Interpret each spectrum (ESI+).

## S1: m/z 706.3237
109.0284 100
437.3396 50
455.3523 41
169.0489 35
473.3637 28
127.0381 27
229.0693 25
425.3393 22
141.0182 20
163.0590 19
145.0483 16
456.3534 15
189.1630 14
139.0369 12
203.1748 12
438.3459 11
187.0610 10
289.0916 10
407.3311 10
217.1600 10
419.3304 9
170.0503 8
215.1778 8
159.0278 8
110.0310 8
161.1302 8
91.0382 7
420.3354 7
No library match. No formula scored well. By mass alone: 91.0382 C3H7O3+. RT 4.9 min.

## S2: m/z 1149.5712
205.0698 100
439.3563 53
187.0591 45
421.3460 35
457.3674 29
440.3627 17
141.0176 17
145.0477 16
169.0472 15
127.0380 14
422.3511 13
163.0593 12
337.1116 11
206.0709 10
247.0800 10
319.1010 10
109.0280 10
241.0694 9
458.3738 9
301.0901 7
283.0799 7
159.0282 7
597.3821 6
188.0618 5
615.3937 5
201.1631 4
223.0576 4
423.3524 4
Tentatively CC(=O)OC1C(OC2OC(C)C(O)C(O)C2O)C(C)(C)CC2C3=CCC4C5(C)CCC(OC6OC(C(=O)O)C(O)C(OC7OC(CO)C(O)C7O)C6OC6OC(CO)C(O)C(O)C6O)C(C)(C)C5CCC4(C)C3(C)CC(O)C21CO or a related isomer (C55H88O25, [M+H]+). RT 4.7 min.
Assigned peaks: 109.0280 C6H5O2+; 127.0380 C6H7O3+; 141.0176 C6H5O4+; 145.0477 C6H9O4+; 159.0282 C6H7O5+; 163.0593 C6H11O5+; 169.0472 C8H9O4+; 187.0591 C8H11O5+; 201.1631 C15H21+; 205.0698 C8H13O6+; 241.0694 C11H13O6+; 247.0800 C10H15O7+; 283.0799 C13H15O7+; 301.0901 C13H17O8+; 319.1010 C13H19O9+; 337.1116 C13H21O10+; 439.3563 C30H47O2+; 457.3674 C30H49O3+

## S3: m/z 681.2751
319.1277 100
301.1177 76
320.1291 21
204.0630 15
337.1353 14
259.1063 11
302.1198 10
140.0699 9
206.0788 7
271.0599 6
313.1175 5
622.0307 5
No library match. No formula scored well. RT 3.7 min.

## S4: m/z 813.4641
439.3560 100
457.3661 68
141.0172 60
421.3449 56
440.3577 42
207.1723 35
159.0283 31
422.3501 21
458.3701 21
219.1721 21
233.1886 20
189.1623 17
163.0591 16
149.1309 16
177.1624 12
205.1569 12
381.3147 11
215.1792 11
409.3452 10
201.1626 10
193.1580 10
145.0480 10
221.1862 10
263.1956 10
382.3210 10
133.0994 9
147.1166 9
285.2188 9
Tentatively Kudzusaponin SA1, CC1(C)CC2C3=CCC4C5(C)CCC(OC6OC(C(=O)O)C(O)C(O)C6OC6OC(CO)C(O)C(O)C6O)C(C)(CO)C5CCC4(C)C3(C)CCC2(C)C(O)C1O or a related isomer (C42H68O15, [M+H]+). RT 5.0 min.
Structure candidates for C42H68O15 [M+H]+, most likely first: 0.35 Kudzusaponin SA1, CC1(C)CC2C3=CCC4C5(C)CCC(OC6OC(C(=O)O)C(O)C(O)C6OC6OC(CO)C(O)C(O)C6O)C(C)(CO)C5CCC4(C)C3(C)CCC2(C)C(O)C1O; 0.04 CC1(CO)CCC2(CO)C(O)CC3(C)C(=CCC4C5(C)CCC(OC6OC(C(=O)O)C(O)C(OC7OC(CO)C(O)C(O)C7O)C6O)C(C)(C)C5CCC43C)C2C1; 0.04 CC1(CO)CC(O)C2(C)CCC3(C)C(=CCC4C5(C)CCC(OC6OC(C(=O)O)C(O)C(O)C6OC6OC(CO)C(O)C(O)C6O)C(C)(CO)C5CCC43C)C2C1; 0.57 other
Assigned peaks: 133.0994 C10H13+; 141.0172 C6H5O4+; 145.0480 C6H9O4+; 147.1166 C11H15+; 149.1309 C11H17+; 159.0283 C6H7O5+; 163.0591 C6H11O5+; 177.1624 C13H21+; 189.1623 C14H21+; 193.1580 C13H21O+; 201.1626 C15H21+; 205.1569 C14H21O+; 207.1723 C14H23O+; 215.1792 C16H23+; 219.1721 C15H23O+; 233.1886 C16H25O+; 285.2188 C20H29O+; 381.3147 C27H41O+; 409.3452 C29H45O+; 421.3449 C30H45O+; 439.3560 C30H47O2+; 457.3661 C30H49O3+

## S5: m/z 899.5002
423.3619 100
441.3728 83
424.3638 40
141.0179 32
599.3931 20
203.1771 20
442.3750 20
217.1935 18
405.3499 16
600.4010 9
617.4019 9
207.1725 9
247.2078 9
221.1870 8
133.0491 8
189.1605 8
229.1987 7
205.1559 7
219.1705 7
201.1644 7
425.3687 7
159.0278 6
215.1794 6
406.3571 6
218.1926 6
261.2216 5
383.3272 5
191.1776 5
Tentatively CC1(C)CC(O)C2(C)CCC3(C)C(=CCC4C5(C)CCC(OC6OC(C(=O)O)C(O)C(O)C6OC6OCC(O)C(O)C6OC6OCC(O)C(O)C6O)C(C)(CO)C5CCC43C)C2C1 or a related isomer (C46H74O17, [M+H]+). RT 5.8 min.
Structure candidates for C46H74O17 [M+H]+, most likely first: 0.25 CC1(C)CC(O)C2(C)CCC3(C)C(=CCC4C5(C)CCC(OC6OC(C(=O)O)C(O)C(O)C6OC6OCC(O)C(O)C6OC6OCC(O)C(O)C6O)C(C)(CO)C5CCC43C)C2C1; 0.75 other
Assigned peaks: 133.0491 C5H9O4+; 141.0179 C6H5O4+; 159.0278 C6H7O5+; 191.1776 C14H23+; 201.1644 C15H21+; 203.1771 C15H23+; 205.1559 C14H21O+; 207.1725 C14H23O+; 215.1794 C16H23+; 217.1935 C16H25+; 221.1870 C15H25O+; 261.2216 C18H29O+; 383.3272 C27H43O+; 405.3499 C30H45+; 423.3619 C30H47O+; 441.3728 C30H49O2+

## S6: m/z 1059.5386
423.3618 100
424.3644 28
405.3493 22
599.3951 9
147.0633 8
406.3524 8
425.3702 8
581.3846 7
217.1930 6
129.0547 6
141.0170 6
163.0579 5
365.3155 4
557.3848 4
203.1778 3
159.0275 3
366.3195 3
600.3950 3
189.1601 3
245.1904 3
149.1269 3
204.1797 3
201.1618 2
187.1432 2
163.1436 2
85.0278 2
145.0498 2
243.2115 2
Likely formula C52H82O22 ([M+H]+, ion C52H83O22+). RT 5.3 min.
Assigned peaks: 129.0547 C6H9O3+; 141.0170 C6H5O4+; 147.0633 C6H11O4+; 163.0579 C6H11O5+; 217.1930 C16H25+; 365.3155 C27H41+; 405.3493 C30H45+; 423.3618 C30H47O+

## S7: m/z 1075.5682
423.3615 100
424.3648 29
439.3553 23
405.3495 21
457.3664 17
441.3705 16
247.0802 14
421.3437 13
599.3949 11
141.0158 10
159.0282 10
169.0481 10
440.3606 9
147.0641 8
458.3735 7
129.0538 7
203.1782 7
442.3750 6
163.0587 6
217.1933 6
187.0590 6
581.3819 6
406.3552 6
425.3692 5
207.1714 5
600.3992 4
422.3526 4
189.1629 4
Likely formula C53H86O22 ([M+H]+, ion C53H87O22+). RT 4.9 min.
Structure candidates for C53H86O22 [M+H]+, most likely first: 0.18 CC1OC(OC2C(OC3C(OC4CCC5(C)C(CCC6(C)C5CC=C5C7CC(C)(C)CC(O)C7(C)CCC56C)C4(C)CO)OC(C(=O)O)C(O)C3O)OC(CO)C(O)C2OC2OCC(O)C(O)C2O)C(O)C(O)C1O; 0.06 CC1OC(OC2CC(C)(C)CC3C4=CCC5C6(C)CCC(OC7OC(C(=O)O)C(O)C(O)C7OC7OC(CO)C(O)C(O)C7OC7OCC(O)C(O)C7O)C(C)(CO)C6CCC5(C)C4(C)CCC23C)C(O)C(O)C1O; 0.05 CC1OC(OC2C(OC3C(OC4CCC5(C)C(CCC6(C)C5CC=C5C7CC(C)(COC8OC(CO)C(O)C(O)C8O)CC(O)C7(C)CCC56C)C4(C)C)OC(C(=O)O)C(O)C3O)OCC(O)C2O)C(O)C(O)C1O; 0.03 CC1OC(OC2C(OC3C(OC4CCC5(C)C(CCC6(C)C5CC=C5C7CC(C)(C)C(OC8OC(C)C(O)C(O)C8O)C(O)C7(C)CCC56C)C4(C)CO)OC(C(=O)O)C(O)C3O)OCC(O)C2O)C(O)C(O)C1O; 0.68 other
Assigned peaks: 129.0538 C6H9O3+; 141.0158 C6H5O4+; 147.0641 C6H11O4+; 159.0282 C6H7O5+; 163.0587 C6H11O5+; 169.0481 C8H9O4+; 187.0590 C8H11O5+; 189.1629 C14H21+; 203.1782 C15H23+; 207.1714 C14H23O+; 217.1933 C16H25+; 247.0802 C10H15O7+; 405.3495 C30H45+; 421.3437 C30H45O+; 423.3615 C30H47O+; 439.3553 C30H47O2+; 441.3705 C30H49O2+; 457.3664 C30H49O3+

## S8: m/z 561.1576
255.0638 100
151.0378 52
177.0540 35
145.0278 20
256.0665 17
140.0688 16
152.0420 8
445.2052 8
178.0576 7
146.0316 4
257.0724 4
Likely formula C27H28O13 ([M+H]+, ion C27H29O13+). RT 4.3 min.
Assigned peaks: 145.0278 C9H5O2+; 151.0378 C8H7O3+; 177.0540 C10H9O3+; 255.0638 C15H11O4+

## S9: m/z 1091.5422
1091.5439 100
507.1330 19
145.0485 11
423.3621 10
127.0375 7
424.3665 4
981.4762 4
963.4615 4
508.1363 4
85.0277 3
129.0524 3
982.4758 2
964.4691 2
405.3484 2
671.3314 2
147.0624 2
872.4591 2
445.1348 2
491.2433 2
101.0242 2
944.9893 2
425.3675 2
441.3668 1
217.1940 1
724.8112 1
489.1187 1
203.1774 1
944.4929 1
[M+Na]+ of C54H84O21; probably Soyasaponin bg, CC1=C(O)C(=O)CC(OC2CC(C)(C)CC3C4=CCC5C6(C)CCC(OC7OC(C(=O)O)C(O)C(O)C7OC7OC(CO)C(O)C(O)C7OC7OC(C)C(O)C(O)C7O)C(C)(CO)C6CCC5(C)C4(C)CCC23C)O1 or a near isomer. Class: Prenol lipids. A better scan would help confirm this. RT 6.0 min.
Structure candidates for C54H84O21 [M+Na]+, most likely first: 0.75 Soyasaponin bg, CC1=C(O)C(=O)CC(OC2CC(C)(C)CC3C4=CCC5C6(C)CCC(OC7OC(C(=O)O)C(O)C(O)C7OC7OC(CO)C(O)C(O)C7OC7OC(C)C(O)C(O)C7O)C(C)(CO)C6CCC5(C)C4(C)CCC23C)O1; 0.25 other
Assigned peaks: 85.0277 C4H5O2+; 101.0242 C4H5O3+; 145.0485 C6H9O4+; 217.1940 C16H25+; 423.3621 C30H47O+; 1091.5439 C54H84NaO21+ (precursor)

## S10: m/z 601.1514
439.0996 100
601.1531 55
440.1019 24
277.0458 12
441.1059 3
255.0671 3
Likely formula C27H30O14 ([M+Na]+, ion C27H30NaO14+). This ion alone may not settle the call. RT 2.9 min.
Assigned peaks: 277.0458 C15H10NaO4+; 601.1531 C27H30NaO14+ (precursor)

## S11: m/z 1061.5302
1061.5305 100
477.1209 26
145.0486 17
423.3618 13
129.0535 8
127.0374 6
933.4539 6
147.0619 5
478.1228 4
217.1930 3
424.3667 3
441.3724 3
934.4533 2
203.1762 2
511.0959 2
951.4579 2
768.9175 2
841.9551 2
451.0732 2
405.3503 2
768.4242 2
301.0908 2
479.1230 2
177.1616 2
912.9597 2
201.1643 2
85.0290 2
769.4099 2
[M+Na]+ of C53H82O20; probably 3-Rha(1-2)Ara(1-2)GluA-22-DDMP Soyasaponenol B (NMR), CC1=C(O)C(=O)CC(OC2CC(C)(C)CC3C4=CCC5C6(C)CCC(OC7OC(C(=O)O)C(O)C(O)C7OC7OCC(O)C(O)C7OC7OC(C)C(O)C(O)C7O)C(C)(CO)C6CCC5(C)C4(C)CCC23C)O1 or a near isomer. This ion alone may not settle the call. RT 6.2 min.
Assigned peaks: 85.0290 C4H5O2+; 129.0535 C6H9O3+; 145.0486 C6H9O4+; 201.1643 C15H21+; 423.3618 C30H47O+; 1061.5305 C53H82NaO20+ (precursor)

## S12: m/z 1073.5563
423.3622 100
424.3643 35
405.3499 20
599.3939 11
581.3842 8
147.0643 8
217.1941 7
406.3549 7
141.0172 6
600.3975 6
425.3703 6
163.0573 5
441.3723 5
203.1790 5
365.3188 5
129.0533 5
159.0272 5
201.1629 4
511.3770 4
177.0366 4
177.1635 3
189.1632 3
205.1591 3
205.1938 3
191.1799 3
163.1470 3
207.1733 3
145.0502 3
Likely formula C53H84O22 ([M+H]+, ion C53H85O22+). RT 5.7 min.
Assigned peaks: 129.0533 C6H9O3+; 141.0172 C6H5O4+; 147.0643 C6H11O4+; 159.0272 C6H7O5+; 201.1629 C15H21+; 203.1790 C15H23+; 217.1941 C16H25+; 365.3188 C27H41+; 405.3499 C30H45+; 423.3622 C30H47O+; 441.3723 C30H49O2+

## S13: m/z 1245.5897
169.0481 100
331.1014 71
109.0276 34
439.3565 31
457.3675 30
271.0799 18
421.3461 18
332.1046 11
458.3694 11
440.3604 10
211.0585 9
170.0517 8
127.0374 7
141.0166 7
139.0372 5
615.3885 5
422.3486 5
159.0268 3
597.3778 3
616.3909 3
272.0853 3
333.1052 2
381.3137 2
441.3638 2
Tentatively Soyasaponin Ah, CC(=O)OCC1OC(OC2C(O)COC(OC3C(O)C(C)(C)CC4C5=CCC6C7(C)CCC(OC8OC(C(=O)O)C(O)C(O)C8OC8OCC(O)C(O)C8O)C(C)(CO)C7CCC6(C)C5(C)CCC43C)C2O)C(OC(C)=O)C(OC(C)=O)C1OC(C)=O or a related isomer (C60H92O27, [M+H]+). RT 5.6 min.
Structure candidates for C60H92O27 [M+H]+, most likely first: 0.69 Soyasaponin Ah, CC(=O)OCC1OC(OC2C(O)COC(OC3C(O)C(C)(C)CC4C5=CCC6C7(C)CCC(OC8OC(C(=O)O)C(O)C(O)C8OC8OCC(O)C(O)C8O)C(C)(CO)C7CCC6(C)C5(C)CCC43C)C2O)C(OC(C)=O)C(OC(C)=O)C1OC(C)=O; 0.31 other
Assigned peaks: 109.0276 C6H5O2+; 127.0374 C6H7O3+; 139.0372 C7H7O3+; 141.0166 C6H5O4+; 169.0481 C8H9O4+; 211.0585 C10H11O5+; 271.0799 C12H15O7+; 331.1014 C14H19O9+; 439.3565 C30H47O2+; 457.3675 C30H49O3+

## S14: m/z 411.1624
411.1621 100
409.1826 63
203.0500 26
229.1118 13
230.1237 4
Best ion formula, uncertain: C18H28NaO9+. RT 3.2 min.

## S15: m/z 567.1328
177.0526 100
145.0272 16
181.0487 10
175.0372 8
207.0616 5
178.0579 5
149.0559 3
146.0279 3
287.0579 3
Best ion formula, uncertain: C25H27O15+. RT 3.7 min.
Structure candidates for C25H26O15 [M+H]+, most likely first: 0.13 COc1cc(C=CC(=O)OC(C(=O)O)C(O)C(O)C(OC(=O)c2cc(OC)c(O)c(OC)c2)C(=O)O)ccc1O (in silico); 0.87 other
Assigned peaks: 145.0272 C9H5O2+; 175.0372 C10H7O3+; 177.0526 C10H9O3+; 181.0487 C9H9O4+

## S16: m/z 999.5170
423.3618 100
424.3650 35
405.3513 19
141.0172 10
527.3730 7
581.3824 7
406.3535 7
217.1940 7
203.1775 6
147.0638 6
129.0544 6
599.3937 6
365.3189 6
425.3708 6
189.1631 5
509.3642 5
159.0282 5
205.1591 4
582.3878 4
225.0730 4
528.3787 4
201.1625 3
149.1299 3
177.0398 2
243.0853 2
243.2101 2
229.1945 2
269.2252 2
Likely formula C50H78O20 ([M+H]+, ion C50H79O20+). Class: Prenol lipids. RT 5.6 min.
Assigned peaks: 129.0544 C6H9O3+; 141.0172 C6H5O4+; 147.0638 C6H11O4+; 159.0282 C6H7O5+; 189.1631 C14H21+; 203.1775 C15H23+; 205.1591 C14H21O+; 217.1940 C16H25+; 365.3189 C27H41+; 423.3618 C30H47O+

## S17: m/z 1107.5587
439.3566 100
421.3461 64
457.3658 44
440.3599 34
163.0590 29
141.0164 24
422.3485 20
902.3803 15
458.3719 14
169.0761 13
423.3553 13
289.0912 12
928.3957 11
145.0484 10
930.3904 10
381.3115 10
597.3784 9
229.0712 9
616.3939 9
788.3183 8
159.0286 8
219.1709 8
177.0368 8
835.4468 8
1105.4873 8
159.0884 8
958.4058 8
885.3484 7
Tentatively CC1(C)CC2C3=CCC4C5(C)CCC(OC6OC(C(=O)O)C(O)C(O)C6OC6OC(CO)C(O)C(O)C6O)C(C)(CO)C5CCC4(C)C3(C)CCC2(C)C(OC2OCC(O)C(O)C2OC2OC(CO)C(O)C(O)C2O)C1O or a related isomer (C53H86O24, [M+H]+). A better scan would help confirm this. RT 5.0 min.
Structure candidates for C53H86O24 [M+H]+, most likely first: 0.30 Soyasaponin A2, CC1(C)CC2C3=CCC4C5(C)CCC(OC6OC(C(=O)O)C(O)C(O)C6OC6OC(CO)C(O)C(O)C6O)C(C)(CO)C5CCC4(C)C3(C)CCC2(C)C(OC2OCC(O)C(OC3OC(CO)C(O)C(O)C3O)C2O)C1O; 0.12 CC1(C)CC2C3=CCC4C5(C)CCC(OC6OC(C(=O)O)C(O)C(O)C6OC6OC(CO)C(O)C(O)C6O)C(C)(CO)C5CCC4(C)C3(C)CCC2(C)C(OC2OCC(O)C(O)C2OC2OC(CO)C(O)C(O)C2O)C1O; 0.08 CC1(C)CC2C3=CCC4C5(C)CCC(OC6OC(C(=O)O)C(O)C(O)C6OC6OC(CO)C(O)C(O)C6OC6OC(CO)C(O)C(O)C6O)C(C)(CO)C5CCC4(C)C3(C)CCC2(C)C(OC2OCC(O)C(O)C2O)C1O; 0.50 other
Assigned peaks: 141.0164 C6H5O4+; 145.0484 C6H9O4+; 159.0286 C6H7O5+; 163.0590 C6H11O5+; 177.0368 C6H9O6+; 219.1709 C15H23O+; 229.0712 C10H13O6+; 289.0912 C12H17O8+; 381.3115 C27H41O+; 423.3553 C30H47O+; 439.3566 C30H47O2+; 457.3658 C30H49O3+; 885.3484 C38H61O23+

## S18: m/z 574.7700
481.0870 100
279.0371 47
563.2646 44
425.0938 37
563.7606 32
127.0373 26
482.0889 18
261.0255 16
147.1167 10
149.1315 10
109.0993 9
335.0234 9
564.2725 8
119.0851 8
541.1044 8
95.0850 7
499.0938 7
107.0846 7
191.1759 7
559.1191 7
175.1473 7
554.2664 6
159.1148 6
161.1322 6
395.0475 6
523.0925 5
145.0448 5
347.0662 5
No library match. No formula scored well. By mass alone: 161.1322 C12H17+, 147.1167 C11H15+, 119.0851 C9H11+. RT 6.1 min.

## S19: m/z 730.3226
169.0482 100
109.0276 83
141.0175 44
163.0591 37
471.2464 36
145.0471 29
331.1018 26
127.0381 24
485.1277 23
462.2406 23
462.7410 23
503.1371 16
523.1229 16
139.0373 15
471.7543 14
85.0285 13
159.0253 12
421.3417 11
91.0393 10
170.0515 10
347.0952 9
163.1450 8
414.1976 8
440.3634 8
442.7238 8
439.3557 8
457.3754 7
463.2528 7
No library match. No formula scored well. By mass alone: 85.0285 C4H5O2+. RT 5.3 min.

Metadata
Source given for the study: food metagenome
MS platform: maXis
Preparation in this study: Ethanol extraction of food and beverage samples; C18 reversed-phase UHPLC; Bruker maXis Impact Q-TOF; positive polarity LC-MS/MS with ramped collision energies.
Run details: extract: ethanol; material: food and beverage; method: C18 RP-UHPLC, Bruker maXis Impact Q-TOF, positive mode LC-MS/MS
Title: Global Foodomics dataset 3500
Repository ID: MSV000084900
